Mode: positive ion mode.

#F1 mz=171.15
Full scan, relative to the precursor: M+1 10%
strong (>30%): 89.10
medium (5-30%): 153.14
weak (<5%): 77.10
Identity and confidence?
Tentative composition C9H19N2O+. This scan alone may not settle the call. Observed at 20.6 min. CE 35.

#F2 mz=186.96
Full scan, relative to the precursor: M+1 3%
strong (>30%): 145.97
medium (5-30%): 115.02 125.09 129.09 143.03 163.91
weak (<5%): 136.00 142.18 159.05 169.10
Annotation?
Reads as inorganic or metal-containing ion. This scan alone may not settle the call. Observed at 20.3 min. CE 35.

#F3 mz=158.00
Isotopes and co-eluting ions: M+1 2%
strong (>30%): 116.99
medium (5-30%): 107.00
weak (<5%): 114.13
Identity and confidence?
Reads as inorganic or metal-containing ion. This scan alone may not settle the call. Observed at 24.2 min. CE 35.

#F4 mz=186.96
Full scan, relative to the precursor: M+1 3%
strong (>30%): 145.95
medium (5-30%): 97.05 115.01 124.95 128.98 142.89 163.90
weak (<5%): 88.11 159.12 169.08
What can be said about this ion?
Reads as inorganic or metal-containing ion. Observed at 19.5 min. CE 35.

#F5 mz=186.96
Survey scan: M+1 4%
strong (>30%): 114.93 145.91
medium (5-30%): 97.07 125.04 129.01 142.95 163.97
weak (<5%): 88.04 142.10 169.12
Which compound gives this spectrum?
Reads as inorganic or metal-containing ion. This scan alone may not settle the call. Observed at 23.4 min. CE 35.

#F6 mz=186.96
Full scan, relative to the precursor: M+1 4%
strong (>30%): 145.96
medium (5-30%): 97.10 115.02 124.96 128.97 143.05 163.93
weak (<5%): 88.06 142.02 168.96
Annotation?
Reads as inorganic or metal-containing ion. This scan alone may not settle the call. Observed at 19.7 min. CE 35.

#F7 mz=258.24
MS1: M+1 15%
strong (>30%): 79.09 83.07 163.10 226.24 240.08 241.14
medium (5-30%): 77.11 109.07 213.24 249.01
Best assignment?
Tentative composition C15H32NO2+. Observed at 25.0 min. CE 35.

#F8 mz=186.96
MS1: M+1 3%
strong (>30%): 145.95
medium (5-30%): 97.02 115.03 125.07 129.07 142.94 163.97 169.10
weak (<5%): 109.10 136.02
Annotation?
Reads as inorganic or metal-containing ion. This scan alone may not settle the call. Observed at 21.3 min. CE 35.

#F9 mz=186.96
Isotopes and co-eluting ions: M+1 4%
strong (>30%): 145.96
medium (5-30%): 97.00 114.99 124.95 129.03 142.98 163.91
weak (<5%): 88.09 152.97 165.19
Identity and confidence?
Reads as inorganic or metal-containing ion. Observed at 21.4 min. CE 35.

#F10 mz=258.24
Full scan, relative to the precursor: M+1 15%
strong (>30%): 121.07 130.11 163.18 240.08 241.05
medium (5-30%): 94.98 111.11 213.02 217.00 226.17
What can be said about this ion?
Tentative composition C15H32NO2+. Observed at 25.0 min. CE 35.

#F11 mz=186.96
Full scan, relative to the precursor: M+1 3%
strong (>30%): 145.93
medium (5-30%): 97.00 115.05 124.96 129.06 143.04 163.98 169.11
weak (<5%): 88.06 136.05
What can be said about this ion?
Reads as inorganic or metal-containing ion. This scan alone may not settle the call. Observed at 21.3 min. CE 35.

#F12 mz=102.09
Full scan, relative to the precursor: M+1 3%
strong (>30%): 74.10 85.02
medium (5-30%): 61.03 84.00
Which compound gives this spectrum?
Tentative composition C5H12NO+. This scan alone may not settle the call. Observed at 25.1 min. CE 35.

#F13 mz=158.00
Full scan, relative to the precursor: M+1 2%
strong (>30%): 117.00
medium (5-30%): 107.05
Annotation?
Reads as inorganic or metal-containing ion. This scan alone may not settle the call. Observed at 24.6 min. CE 35.

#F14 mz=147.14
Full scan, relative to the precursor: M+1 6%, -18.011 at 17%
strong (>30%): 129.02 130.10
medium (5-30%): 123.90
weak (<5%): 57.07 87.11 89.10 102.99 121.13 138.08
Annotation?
Tentative composition C8H19O2+. Observed at 20.4 min. CE 35.

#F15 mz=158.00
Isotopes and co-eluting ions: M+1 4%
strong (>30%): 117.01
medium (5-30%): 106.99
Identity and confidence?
Reads as inorganic or metal-containing ion. This scan alone may not settle the call. Observed at 24.4 min. CE 35.

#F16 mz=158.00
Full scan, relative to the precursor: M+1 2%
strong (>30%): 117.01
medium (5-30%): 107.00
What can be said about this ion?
Reads as inorganic or metal-containing ion. This scan alone may not settle the call. Observed at 24.4 min. CE 35.

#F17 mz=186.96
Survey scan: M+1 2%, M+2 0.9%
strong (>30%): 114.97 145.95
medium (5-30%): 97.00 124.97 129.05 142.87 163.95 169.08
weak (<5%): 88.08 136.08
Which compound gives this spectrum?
Reads as inorganic or metal-containing ion. Observed at 22.4 min. CE 35.

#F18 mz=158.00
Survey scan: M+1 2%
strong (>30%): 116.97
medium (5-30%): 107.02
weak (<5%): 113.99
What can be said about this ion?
Reads as inorganic or metal-containing ion. This scan alone may not settle the call. Observed at 24.5 min. CE 35.

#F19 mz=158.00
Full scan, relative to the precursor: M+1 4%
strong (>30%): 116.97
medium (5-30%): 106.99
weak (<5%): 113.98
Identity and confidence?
Reads as inorganic or metal-containing ion. This scan alone may not settle the call. Observed at 24.6 min. CE 35.

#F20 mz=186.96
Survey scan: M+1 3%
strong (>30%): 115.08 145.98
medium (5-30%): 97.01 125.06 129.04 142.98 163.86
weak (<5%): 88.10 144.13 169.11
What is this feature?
Reads as inorganic or metal-containing ion. This scan alone may not settle the call. Observed at 21.4 min. CE 35.

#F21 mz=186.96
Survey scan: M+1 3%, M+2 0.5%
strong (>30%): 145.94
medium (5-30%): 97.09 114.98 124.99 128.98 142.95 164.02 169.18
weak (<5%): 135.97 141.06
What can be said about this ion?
Reads as inorganic or metal-containing ion. This scan alone may not settle the call. Observed at 20.2 min. CE 35.

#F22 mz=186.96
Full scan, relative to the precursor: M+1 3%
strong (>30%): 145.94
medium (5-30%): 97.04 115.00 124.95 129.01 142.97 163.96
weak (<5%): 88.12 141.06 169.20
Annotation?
Reads as inorganic or metal-containing ion. This scan alone may not settle the call. Observed at 20.2 min. CE 35.

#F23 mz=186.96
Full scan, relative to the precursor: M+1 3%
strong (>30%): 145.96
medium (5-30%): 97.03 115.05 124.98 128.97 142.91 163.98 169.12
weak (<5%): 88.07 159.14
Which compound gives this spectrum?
Reads as inorganic or metal-containing ion. This scan alone may not settle the call. Observed at 19.7 min. CE 35.

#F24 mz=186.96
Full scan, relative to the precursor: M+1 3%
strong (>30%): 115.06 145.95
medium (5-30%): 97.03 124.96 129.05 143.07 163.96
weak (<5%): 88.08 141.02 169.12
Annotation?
Reads as inorganic or metal-containing ion. This scan alone may not settle the call. Observed at 19.9 min. CE 35.

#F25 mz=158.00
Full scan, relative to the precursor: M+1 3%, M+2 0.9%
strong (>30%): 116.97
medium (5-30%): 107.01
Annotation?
Reads as inorganic or metal-containing ion. Observed at 24.2 min. CE 35.

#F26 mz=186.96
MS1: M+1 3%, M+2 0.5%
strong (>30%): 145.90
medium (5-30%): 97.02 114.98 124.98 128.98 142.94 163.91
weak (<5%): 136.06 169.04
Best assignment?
Reads as inorganic or metal-containing ion. Observed at 23.4 min. CE 35.

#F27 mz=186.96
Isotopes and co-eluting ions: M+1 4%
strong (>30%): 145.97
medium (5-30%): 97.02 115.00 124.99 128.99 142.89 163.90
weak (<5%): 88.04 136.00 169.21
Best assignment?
Reads as inorganic or metal-containing ion. This scan alone may not settle the call. Observed at 21.4 min. CE 35.

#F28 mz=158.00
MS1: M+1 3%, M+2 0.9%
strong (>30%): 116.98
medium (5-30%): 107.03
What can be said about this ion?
Reads as inorganic or metal-containing ion. This scan alone may not settle the call. Observed at 24.4 min. CE 35.

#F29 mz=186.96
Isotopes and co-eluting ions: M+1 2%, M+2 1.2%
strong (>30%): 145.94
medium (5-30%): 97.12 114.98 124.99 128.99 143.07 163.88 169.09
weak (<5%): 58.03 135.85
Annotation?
Reads as inorganic or metal-containing ion. This scan alone may not settle the call. Observed at 19.8 min. CE 35.

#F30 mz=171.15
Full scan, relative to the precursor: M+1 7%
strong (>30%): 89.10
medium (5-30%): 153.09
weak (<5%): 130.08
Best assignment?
Tentative composition C9H19N2O+. Observed at 20.6 min. CE 35.

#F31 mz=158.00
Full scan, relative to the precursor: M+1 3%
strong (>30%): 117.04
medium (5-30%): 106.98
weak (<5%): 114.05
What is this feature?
Reads as inorganic or metal-containing ion. This scan alone may not settle the call. Observed at 24.6 min. CE 35.

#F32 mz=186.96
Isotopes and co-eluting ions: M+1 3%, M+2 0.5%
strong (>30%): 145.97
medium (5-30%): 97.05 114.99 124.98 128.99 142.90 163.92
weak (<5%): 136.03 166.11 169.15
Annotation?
Reads as inorganic or metal-containing ion. Observed at 20.4 min. CE 35.

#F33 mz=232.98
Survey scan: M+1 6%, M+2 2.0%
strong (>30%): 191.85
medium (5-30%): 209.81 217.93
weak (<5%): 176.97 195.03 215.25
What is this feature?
Reads as inorganic or metal-containing ion. Observed at 19.5 min. CE 35.

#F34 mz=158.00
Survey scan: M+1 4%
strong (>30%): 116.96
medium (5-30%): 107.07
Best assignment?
Reads as inorganic or metal-containing ion. Observed at 24.5 min. CE 35.

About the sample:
Listed for the study as a whole: Physcomitrium patens, blank sample
Instrument: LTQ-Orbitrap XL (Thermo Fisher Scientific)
This injection: treatment: control; organism: Physcomitrium patens; strain: Gransden; tissue: gametophore
Data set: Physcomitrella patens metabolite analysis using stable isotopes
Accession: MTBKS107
